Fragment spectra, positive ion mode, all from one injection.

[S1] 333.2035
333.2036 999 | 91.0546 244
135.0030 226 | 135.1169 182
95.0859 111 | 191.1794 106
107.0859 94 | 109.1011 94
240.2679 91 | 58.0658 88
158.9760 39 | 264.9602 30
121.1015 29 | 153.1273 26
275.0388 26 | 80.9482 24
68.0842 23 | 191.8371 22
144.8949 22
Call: Likely formula C18H30O4 ([M+Na]+, ion C18H30NaO4+). This ion alone may not settle the call. Elutes at 6.2 min.
Fragment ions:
m/z 91.0546 C7H7+
m/z 95.0859 C7H11+
m/z 107.0859 C8H11+
m/z 109.1011 C8H13+
m/z 121.1015 C9H13+
m/z 135.1169 C10H15+ (C8H15NaO4 lost)
m/z 153.1273 C10H17O+ (C8H13NaO3 lost)
m/z 191.1794 C14H23+ (C4H7NaO4 lost)
m/z 333.2036 precursor

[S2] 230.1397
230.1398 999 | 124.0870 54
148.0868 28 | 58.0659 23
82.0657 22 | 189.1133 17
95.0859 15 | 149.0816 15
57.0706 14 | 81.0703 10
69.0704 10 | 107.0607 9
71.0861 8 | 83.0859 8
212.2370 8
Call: Ion formula probably C12H16N5+. Elutes at 6.2 min.
Fragment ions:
m/z 57.0706 C4H9+ (C8H7N5 lost)
m/z 58.0659 C3H8N+ (C9H8N4 lost)
m/z 69.0704 C5H9+ (C7H7N5 lost)
m/z 71.0861 C5H11+ (C7H5N5 lost)
m/z 81.0703 C6H9+ (C6H7N5 lost)
m/z 82.0657 C5H8N+ (C7H8N4 lost)
m/z 83.0859 C6H11+ (C6H5N5 lost)
m/z 95.0859 C7H11+ (C5H5N5 lost)
m/z 107.0607 C6H7N2+ (C6H9N3 lost)
m/z 124.0870 C6H10N3+ (C6H6N2 lost)
m/z 148.0868 C8H10N3+ (C4H6N2 lost)
m/z 149.0816 C7H9N4+ (C5H7N lost)
m/z 189.1133 C10H13N4+ (C2H3N lost)
m/z 230.1398 precursor

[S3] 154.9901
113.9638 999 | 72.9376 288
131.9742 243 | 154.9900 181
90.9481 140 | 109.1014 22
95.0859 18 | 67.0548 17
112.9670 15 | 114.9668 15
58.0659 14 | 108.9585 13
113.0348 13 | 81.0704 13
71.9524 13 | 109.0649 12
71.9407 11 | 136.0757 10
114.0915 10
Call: Reads as inorganic or metal-containing ion. Elutes at 6.2 min.

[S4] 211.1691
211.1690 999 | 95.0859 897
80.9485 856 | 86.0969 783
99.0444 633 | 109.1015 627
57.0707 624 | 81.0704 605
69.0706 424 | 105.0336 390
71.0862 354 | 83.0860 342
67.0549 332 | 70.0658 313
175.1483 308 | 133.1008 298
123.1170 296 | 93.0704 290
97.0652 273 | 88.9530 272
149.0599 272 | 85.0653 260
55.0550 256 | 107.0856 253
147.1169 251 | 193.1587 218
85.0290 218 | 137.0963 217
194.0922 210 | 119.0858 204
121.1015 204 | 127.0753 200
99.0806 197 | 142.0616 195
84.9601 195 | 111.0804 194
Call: Precursor loses H2O to 193.1587, 2 H2O to 175.1483. By mass alone: 137.0963 C9H13O+, 127.0753 C7H11O2+, 123.1170 C9H15+, 121.1015 C9H13+, 111.0804 C7H11O+, 109.1015 C8H13+, 107.0856 C8H11+, 99.0806 C6H11O+, 99.0444 C5H7O2+, 97.0652 C6H9O+, 95.0859 C7H11+, 93.0704 C7H9+, 85.0653 C5H9O+, 85.0290 C4H5O2+, 83.0860 C6H11+, 81.0704 C6H9+, 71.0862 C5H11+, 69.0706 C5H9+, 67.0549 C5H7+. Formula: undetermined. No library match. Elutes at 6.3 min.

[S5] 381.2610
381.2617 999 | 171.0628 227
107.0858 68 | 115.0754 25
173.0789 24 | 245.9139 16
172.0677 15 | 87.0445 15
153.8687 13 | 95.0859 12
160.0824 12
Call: Ion formula probably C20H38NaO5+. This ion alone may not settle the call. Elutes at 6.3 min.
Fragment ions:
m/z 87.0445 C4H7O2+
m/z 95.0859 C7H11+
m/z 107.0858 C8H11+
m/z 115.0754 C6H11O2+
m/z 171.0628 C6H12NaO4+
m/z 173.0789 C6H14NaO4+
m/z 381.2617 precursor

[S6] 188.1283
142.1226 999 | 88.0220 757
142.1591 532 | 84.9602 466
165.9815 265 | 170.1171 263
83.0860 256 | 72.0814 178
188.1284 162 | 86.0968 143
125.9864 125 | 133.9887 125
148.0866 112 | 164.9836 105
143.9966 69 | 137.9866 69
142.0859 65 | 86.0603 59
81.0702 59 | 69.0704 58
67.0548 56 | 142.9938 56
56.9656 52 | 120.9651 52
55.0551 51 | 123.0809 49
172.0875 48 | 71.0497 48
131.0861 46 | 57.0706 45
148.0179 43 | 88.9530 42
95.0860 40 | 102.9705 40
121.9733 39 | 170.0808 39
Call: Likely formula C9H17NO3 ([M+H]+, ion C9H18NO3+). Elutes at 6.3 min.

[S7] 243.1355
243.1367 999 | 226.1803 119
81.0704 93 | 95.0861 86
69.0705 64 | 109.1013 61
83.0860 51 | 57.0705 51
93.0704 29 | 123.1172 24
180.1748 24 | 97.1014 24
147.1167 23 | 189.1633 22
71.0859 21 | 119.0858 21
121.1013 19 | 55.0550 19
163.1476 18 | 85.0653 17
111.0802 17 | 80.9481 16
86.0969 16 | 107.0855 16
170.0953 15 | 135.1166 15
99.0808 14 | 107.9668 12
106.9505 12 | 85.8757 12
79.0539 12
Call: By mass alone: 147.1167 C11H15+, 135.1166 C10H15+, 123.1172 C9H15+, 121.1013 C9H13+, 119.0858 C9H11+, 109.1013 C8H13+, 107.0855 C8H11+, 99.0808 C6H11O+, 97.1014 C7H13+, 95.0861 C7H11+, 93.0704 C7H9+, 86.0969 C5H12N+, 85.0653 C5H9O+, 83.0860 C6H11+, 81.0704 C6H9+, 79.0539 C6H7+, 71.0859 C5H11+, 69.0705 C5H9+, 57.0705 C4H9+. Formula: undetermined. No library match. Elutes at 6.3 min.

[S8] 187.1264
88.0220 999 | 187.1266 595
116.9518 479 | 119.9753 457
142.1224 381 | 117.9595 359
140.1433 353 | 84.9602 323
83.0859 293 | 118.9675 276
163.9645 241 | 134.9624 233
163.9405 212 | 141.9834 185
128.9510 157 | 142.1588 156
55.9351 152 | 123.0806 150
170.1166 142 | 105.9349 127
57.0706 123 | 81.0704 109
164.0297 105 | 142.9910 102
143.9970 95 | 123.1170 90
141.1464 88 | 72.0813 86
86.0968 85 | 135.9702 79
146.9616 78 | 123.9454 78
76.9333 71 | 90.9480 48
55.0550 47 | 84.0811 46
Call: Reads as inorganic or metal-containing ion. This scan alone may not settle the call. Elutes at 6.3 min.

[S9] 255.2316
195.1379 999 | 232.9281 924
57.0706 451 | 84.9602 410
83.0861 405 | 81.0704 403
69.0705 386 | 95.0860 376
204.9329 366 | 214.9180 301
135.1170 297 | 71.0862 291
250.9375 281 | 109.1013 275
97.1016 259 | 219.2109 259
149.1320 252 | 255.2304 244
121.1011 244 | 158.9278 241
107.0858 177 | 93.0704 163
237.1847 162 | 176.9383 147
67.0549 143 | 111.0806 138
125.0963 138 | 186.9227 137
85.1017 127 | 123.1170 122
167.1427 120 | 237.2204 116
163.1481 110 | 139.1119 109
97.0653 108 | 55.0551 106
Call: Ion formula C16H31O2+; adduct and structure open. Likely class: Fatty Acyls. Elutes at 6.3 min.
Fragment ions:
m/z 55.0551 C4H7+
m/z 57.0706 C4H9+ (C12H22O2 lost)
m/z 67.0549 C5H7+ (C11H24O2 lost)
m/z 69.0705 C5H9+ (C11H22O2 lost)
m/z 71.0862 C5H11+ (C11H20O2 lost)
m/z 81.0704 C6H9+ (C10H22O2 lost)
m/z 83.0861 C6H11+ (C10H20O2 lost)
m/z 85.1017 C6H13+ (C10H18O2 lost)
m/z 93.0704 C7H9+ (C9H22O2 lost)
m/z 95.0860 C7H11+ (C9H20O2 lost)
m/z 97.0653 C6H9O+ (C10H22O lost)
m/z 97.1016 C7H13+ (C9H18O2 lost)
m/z 107.0858 C8H11+ (C8H20O2 lost)
m/z 109.1013 C8H13+ (C8H18O2 lost)
m/z 111.0806 C7H11O+ (C9H20O lost)
m/z 121.1011 C9H13+ (C7H18O2 lost)
m/z 123.1170 C9H15+ (C7H16O2 lost)
m/z 125.0963 C8H13O+ (C8H18O lost)
m/z 135.1170 C10H15+ (C6H16O2 lost)
m/z 139.1119 C9H15O+ (C7H16O lost)
m/z 167.1427 C11H19O+ (C5H12O lost)
m/z 219.2109 C16H27+ (2 H2O lost)
m/z 255.2304 precursor

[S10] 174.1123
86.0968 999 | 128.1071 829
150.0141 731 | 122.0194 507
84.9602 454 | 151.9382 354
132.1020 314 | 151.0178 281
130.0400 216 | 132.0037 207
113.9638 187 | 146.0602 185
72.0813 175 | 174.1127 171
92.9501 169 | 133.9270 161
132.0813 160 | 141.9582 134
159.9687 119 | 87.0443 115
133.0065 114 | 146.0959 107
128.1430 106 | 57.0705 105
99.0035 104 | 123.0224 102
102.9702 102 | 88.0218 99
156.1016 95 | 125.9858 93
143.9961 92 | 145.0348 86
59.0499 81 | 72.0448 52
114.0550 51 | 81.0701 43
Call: Likely formula C8H15NO3 ([M+H]+, ion C8H16NO3+). Elutes at 6.3 min.

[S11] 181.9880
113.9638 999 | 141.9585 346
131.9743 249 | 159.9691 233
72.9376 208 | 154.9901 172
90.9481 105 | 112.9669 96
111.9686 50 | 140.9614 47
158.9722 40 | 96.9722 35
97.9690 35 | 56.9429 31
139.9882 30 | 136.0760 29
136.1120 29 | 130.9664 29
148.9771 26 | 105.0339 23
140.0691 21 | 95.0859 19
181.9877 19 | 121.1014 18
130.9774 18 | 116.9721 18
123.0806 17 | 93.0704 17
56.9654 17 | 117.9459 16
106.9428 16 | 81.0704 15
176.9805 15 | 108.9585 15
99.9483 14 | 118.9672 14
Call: Reads as inorganic or metal-containing ion. Elutes at 6.4 min.

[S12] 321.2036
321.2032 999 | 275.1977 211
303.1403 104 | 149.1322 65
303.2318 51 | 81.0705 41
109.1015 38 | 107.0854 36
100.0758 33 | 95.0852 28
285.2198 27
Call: Ion formula probably C17H30NaO4+. This ion alone may not settle the call. Elutes at 6.4 min.
Fragment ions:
m/z 81.0705 C6H9+
m/z 95.0852 C7H11+
m/z 107.0854 C8H11+
m/z 109.1015 C8H13+
m/z 149.1322 C11H17+ (C6H13NaO4 lost)
m/z 275.1977 C16H28NaO2+ (CH2O2 lost)
m/z 321.2032 precursor

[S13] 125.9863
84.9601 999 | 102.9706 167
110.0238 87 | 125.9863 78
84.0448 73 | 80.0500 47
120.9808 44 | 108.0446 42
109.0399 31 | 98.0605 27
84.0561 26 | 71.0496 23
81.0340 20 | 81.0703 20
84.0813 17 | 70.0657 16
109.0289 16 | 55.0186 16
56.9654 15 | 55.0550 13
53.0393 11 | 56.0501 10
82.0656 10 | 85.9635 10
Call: Likely calcium adduct ion: CaC3H4NO2+. Elutes at 6.4 min.

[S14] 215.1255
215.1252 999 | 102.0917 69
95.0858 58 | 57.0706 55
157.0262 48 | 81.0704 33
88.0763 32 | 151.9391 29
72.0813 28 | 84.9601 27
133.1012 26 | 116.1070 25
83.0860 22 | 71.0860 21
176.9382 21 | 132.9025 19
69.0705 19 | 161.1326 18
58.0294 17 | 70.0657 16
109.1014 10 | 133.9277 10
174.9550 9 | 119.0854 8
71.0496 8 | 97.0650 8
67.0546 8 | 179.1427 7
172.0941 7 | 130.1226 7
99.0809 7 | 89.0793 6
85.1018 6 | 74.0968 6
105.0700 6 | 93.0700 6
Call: By mass alone: 85.1018 C6H13+, 74.0968 C4H12N+, 72.0813 C4H10N+, 71.0860 C5H11+, 70.0657 C4H8N+, 57.0706 C4H9+. Formula: undetermined. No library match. Elutes at 6.4 min.

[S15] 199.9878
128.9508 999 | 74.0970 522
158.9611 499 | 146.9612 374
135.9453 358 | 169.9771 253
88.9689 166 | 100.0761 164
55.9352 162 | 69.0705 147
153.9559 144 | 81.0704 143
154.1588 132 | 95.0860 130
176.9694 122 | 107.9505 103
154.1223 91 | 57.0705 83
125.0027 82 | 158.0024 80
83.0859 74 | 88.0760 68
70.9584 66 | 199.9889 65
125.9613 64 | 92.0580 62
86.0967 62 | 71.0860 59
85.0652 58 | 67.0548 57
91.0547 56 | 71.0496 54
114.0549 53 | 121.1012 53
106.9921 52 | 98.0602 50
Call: Likely iron adduct ion: FeC5H8N2O3+. Elutes at 6.4 min.

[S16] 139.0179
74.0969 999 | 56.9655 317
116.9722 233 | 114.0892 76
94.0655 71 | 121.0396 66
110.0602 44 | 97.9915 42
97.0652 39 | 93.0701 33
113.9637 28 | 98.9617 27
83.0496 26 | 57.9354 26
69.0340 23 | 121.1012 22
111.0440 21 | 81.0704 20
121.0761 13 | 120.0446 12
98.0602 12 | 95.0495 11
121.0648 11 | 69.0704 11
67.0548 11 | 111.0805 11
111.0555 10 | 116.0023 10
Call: Formula: undetermined. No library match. Elutes at 6.4 min.

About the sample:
MS platform: Q Exactive
Run type: standard
Method: C18 positive ESI Q Exactive Plus
Project: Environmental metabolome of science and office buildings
